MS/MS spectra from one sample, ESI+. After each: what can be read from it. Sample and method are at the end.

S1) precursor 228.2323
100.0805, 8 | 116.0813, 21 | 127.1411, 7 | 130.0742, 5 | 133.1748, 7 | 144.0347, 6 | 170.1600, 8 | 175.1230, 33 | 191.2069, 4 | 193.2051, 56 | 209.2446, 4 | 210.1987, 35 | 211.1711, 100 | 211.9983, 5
Tentative composition C14H30NO+. Eluted at 7.4 min.

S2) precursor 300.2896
95.0854, 13 [C7H11+] | 97.1010, 4 [C7H13+] | 109.1012, 8 [C8H13+] | 123.1170, 5 [C9H15+] | 137.1325, 2 | 239.2374, 9 [C16H31O+ loss of C2H7NO] | 282.2796, 29 [C18H36NO+ loss of H2O] | 283.2635, 97 [C18H35O2+ loss of NH3] | 300.2900, 100 [C18H38NO2+ (precursor)]
Likely Palmitoylethanolamide, CCCCCCCCCCCCCCCC(=O)NCCO or a close isomer (C18H37NO2, [M+H]+). Class: Organonitrogen compounds. Eluted at 8.7 min.
Candidates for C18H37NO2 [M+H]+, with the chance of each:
  Palmitoylethanolamide, CCCCCCCCCCCCCCCC(=O)NCCO: 75%
  2-aminoethyl hexadecanoate, CCCCCCCCCCCCCCCC(=O)OCCN: 4%
  something else: 21%

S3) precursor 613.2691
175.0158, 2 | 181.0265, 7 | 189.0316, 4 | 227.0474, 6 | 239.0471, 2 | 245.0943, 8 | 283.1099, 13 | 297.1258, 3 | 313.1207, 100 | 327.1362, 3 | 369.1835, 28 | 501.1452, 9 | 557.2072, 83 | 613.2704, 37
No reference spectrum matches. Formula candidates: C30H47O9P2+ 0.26. Losses from the precursor: C4H8 to 557.2072. Eluted at 8.8 min.

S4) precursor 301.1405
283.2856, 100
Ion formula C16H22NaO4+; adduct and structure open. This ion alone may not settle the call. Much of the strong signal is not assigned to this ion. Eluted at 8.7 min.

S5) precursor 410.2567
102.9847, 37 [C3H3O2S+] | 120.9955, 40 [C3H5O3S+] | 135.0112, 100 [C4H7O3S+] | 193.0168, 10 [C6H9O5S+] | 207.0324, 9 [C7H11O5S+]
Tentative composition C19H40NO6S+. Eluted at 7.4 min.
Candidates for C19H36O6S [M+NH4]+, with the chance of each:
  CCCCCCCCCCCCOC(=O)CCS(=O)(=O)CCC(=O)OC (in silico): 15%
  something else: 85%

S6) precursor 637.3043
337.0244, 7 [C11H15O8P2+] | 393.0871, 16 [C15H23O8P2+] | 469.1182, 4 [C21H27O8P2+] | 525.1806, 38 [C25H35O8P2+] | 581.2435, 100 [C29H43O8P2+ loss of C4H8] | 637.3061, 13 [C33H51O8P2+ (precursor)]
Tentative composition C33H51O8P2+. This ion alone may not settle the call. Eluted at 7.9 min.

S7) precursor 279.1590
149.0235, 100 [C8H5O3+] | 262.2241, 2
Tentatively Dibutyl phthalate, CCCCOC(=O)c1ccccc1C(=O)OCCCC or a related isomer (C16H22O4, [M+H]+). Eluted at 7.7 min.
Candidates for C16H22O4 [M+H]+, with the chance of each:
  Dibutyl phthalate, CCCCOC(=O)c1ccccc1C(=O)OCCCC: 52%
  Diisobutyl phthalate, CC(C)COC(=O)c1ccccc1C(=O)OCC(C)C: 5%
  Octyl hydrogen phthalate, CCCCCCCCOC(=O)c1ccccc1C(=O)O: 5%
  something else: 38%

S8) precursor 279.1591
149.0235, 100 [C8H5O3+] | 279.1573, 4 [C16H23O4+ (precursor)]
Tentatively Dibutyl phthalate, CCCCOC(=O)c1ccccc1C(=O)OCCCC or a related isomer (C16H22O4, [M+H]+). Eluted at 8.3 min.
Candidates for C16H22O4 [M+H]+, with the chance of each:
  Dibutyl phthalate, CCCCOC(=O)c1ccccc1C(=O)OCCCC: 52%
  Diisobutyl phthalate, CC(C)COC(=O)c1ccccc1C(=O)OCC(C)C: 5%
  Octyl hydrogen phthalate, CCCCCCCCOC(=O)c1ccccc1C(=O)O: 5%
  something else: 38%

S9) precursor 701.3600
189.0315, 5 [C7H10O4P+] | 241.0630, 13 [C11H14O4P+] | 245.0942, 21 [C11H18O4P+] | 301.1568, 3 | 371.1989, 4 | 401.2093, 100 [C20H34O6P+] | 701.3580, 8 [C35H59O10P2+ (precursor)]
Tentative composition C35H59O10P2+. Eluted at 8.5 min.

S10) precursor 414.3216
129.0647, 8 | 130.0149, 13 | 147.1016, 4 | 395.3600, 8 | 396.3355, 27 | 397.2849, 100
Tentative composition C23H44NO5+. A better scan would help confirm this. Eluted at 7.0 min.

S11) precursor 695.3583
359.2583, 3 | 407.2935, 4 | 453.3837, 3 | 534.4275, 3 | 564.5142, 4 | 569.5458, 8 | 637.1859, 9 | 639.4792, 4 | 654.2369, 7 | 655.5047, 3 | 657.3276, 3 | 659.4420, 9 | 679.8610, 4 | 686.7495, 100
Tentative composition C35H57N2O8P2+. This ion alone may not settle the call. Much of the strong signal is not assigned to this ion. Eluted at 7.8 min.

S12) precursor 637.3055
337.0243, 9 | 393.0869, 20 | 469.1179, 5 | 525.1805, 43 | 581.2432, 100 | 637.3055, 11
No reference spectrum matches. Formula candidates: C27H50NaO15+ 0.44. Losses from the precursor: C4H8 to 581.2432. Eluted at 8.6 min.

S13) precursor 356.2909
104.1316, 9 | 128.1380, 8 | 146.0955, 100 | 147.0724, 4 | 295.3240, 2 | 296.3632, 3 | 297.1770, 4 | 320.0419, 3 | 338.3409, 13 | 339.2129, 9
Ion formula C19H38N3O3+; adduct and structure open. A better scan would help confirm this. Eluted at 8.3 min.

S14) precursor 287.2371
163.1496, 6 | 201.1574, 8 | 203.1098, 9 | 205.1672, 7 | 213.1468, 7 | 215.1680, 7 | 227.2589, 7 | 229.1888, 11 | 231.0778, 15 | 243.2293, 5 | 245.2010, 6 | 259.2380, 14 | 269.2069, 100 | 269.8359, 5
Tentative composition C20H31O+. A better scan would help confirm this. Much of the strong signal is not assigned to this ion. Eluted at 7.1 min.

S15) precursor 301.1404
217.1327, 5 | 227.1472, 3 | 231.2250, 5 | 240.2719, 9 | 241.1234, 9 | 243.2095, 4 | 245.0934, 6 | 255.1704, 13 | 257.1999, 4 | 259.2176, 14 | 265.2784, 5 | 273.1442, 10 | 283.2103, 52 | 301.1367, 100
Tentative composition C16H22NaO4+. This ion alone may not settle the call. Eluted at 7.3 min.

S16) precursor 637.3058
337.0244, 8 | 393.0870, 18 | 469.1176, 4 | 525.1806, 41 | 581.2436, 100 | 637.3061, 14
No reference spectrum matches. Formula candidates: C29H49O15+ 0.72. The first would be C29H48O15 as [M+H]+. Under C29H49O15+: fragment formulas: 581.2436 C25H41O15+, 525.1806 C21H33O15+, 469.1176 C17H25O15+, 393.0870 C11H21O15+, 337.0244 C7H13O15+. Losses from the precursor: C4H8 to 581.2436. Eluted at 8.2 min.

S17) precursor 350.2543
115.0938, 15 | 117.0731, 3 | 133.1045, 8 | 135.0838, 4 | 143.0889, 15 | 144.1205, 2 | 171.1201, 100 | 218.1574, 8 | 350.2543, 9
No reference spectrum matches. Formula candidates: C18H40NOS2+ 0.14. Eluted at 7.4 min.

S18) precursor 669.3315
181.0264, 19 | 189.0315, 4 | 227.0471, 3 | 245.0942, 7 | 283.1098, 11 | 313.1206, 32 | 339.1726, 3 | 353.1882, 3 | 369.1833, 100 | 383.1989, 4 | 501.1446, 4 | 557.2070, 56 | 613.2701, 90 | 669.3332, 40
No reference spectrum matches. Formula candidates: C41H46N2NaO5+ 0.14. Losses from the precursor: C4H8 to 613.2701. Eluted at 8.7 min.

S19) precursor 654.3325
174.0314, 3 | 181.0262, 13 [C5H10O5P+] | 230.0940, 10 [C10H17NO3P+] | 283.1095, 10 [C14H20O4P+] | 313.1211, 15 [C15H22O5P+] | 368.1972, 3 | 369.1831, 88 [C19H30O5P+] | 486.1519, 3 | 525.1840, 8 | 542.2078, 34 [C25H38NO8P2+] | 581.2409, 26 [C29H43O8P2+ loss of C4H11N] | 598.2698, 100 [C29H46NO8P2+ loss of C4H8] | 637.3062, 46 [C33H51O8P2+ loss of NH3] | 654.3325, 78 [C33H54NO8P2+ (precursor)]
Tentative composition C33H54NO8P2+. A better scan would help confirm this. Eluted at 8.1 min.

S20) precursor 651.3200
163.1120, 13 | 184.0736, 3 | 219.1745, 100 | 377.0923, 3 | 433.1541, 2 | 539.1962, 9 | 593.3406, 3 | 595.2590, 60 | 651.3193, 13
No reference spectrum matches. Formula candidates: C28H52NaO15+ 0.49; C30H51O15+ 0.13. Losses from the precursor: C4H8 to 595.2590. Small ions: 163.1120 C11H15O+. Eluted at 7.2 min.

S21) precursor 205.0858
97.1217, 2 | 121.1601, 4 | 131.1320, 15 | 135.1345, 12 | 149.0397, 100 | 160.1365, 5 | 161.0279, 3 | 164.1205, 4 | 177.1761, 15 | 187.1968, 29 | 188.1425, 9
Tentative composition C12H13O3+. A better scan would help confirm this. Eluted at 7.8 min.

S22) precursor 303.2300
109.1013, 1 [C8H13+] | 123.1171, 1 [C9H15+] | 195.1749, 3 [C13H23O+] | 201.1644, 1 [C15H21+] | 215.1793, 1 [C16H23+ loss of C4H8O2] | 233.1541, 1 [C15H21O2+ loss of C5H10] | 243.2110, 2 [C18H27+ loss of C2H4O2] | 245.1905, 2 [C17H25O+ loss of C3H6O] | 247.1700, 2 [C16H23O2+ loss of C4H8] | 257.2268, 5 [C19H29+ loss of CH2O2] | 267.2111, 2 [C20H27+ loss of 2 H2O] | 275.2379, 2 [C19H31O+ loss of CO] | 285.2220, 17 [C20H29O+ loss of H2O] | 303.2321, 100 [C20H31O2+ (precursor)]
Tentative composition C20H31O2+. Eluted at 6.8 min.

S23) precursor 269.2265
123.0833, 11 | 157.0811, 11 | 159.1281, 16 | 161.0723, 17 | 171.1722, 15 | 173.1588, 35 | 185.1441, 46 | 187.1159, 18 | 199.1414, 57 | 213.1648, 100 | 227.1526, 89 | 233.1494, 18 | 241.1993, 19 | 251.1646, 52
Tentative composition C20H29+. Much of the strong signal is not assigned to this ion. Eluted at 6.8 min.

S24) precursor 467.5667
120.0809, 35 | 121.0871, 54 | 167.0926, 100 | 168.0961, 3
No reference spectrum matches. No formula scored well. Small ions: 167.0926 C7H11N4O+, 120.0809 C8H10N+. Commonly read as 120.0809 (phenylalanine immonium), though other structures fit. Eluted at 8.3 min.

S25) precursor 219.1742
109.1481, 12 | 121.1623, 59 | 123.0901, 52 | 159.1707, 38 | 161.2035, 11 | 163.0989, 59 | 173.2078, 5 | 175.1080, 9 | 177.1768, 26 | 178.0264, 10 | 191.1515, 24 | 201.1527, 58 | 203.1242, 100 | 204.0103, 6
Tentative composition C15H23O+. A better scan would help confirm this. Much of the strong signal is not assigned to this ion. Eluted at 8.2 min.

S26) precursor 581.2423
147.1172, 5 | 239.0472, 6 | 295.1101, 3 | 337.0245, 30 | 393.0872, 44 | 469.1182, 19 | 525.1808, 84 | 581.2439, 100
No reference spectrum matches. Formula candidates: C23H42NaO15+ 0.33; C29H43O8P2+ 0.18. Losses from the precursor: C4H8 to 525.1808. Small ions: 147.1172 C11H15+. Eluted at 8.0 min.

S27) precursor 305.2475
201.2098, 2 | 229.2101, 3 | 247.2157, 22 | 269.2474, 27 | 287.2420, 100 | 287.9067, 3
C20H33O2+; most likely C20H32O2 as [M+H]+. No structure assigned. Much of the strong signal is not assigned to this ion. Eluted at 7.0 min.

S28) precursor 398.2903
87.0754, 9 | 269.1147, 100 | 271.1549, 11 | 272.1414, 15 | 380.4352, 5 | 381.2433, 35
Ion formula C22H40NO5+; adduct and structure open. A better scan would help confirm this. Much of the strong signal is not assigned to this ion. Eluted at 6.9 min.

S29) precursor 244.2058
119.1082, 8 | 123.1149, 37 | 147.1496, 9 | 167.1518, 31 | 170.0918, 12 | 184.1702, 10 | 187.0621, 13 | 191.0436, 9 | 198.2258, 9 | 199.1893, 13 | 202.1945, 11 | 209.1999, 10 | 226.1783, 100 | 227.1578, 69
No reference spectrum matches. No formula scored well. Losses from the precursor: C2H2O to 202.1945. Eluted at 7.6 min.

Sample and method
MS platform: LTQ Velos ETD
Sample: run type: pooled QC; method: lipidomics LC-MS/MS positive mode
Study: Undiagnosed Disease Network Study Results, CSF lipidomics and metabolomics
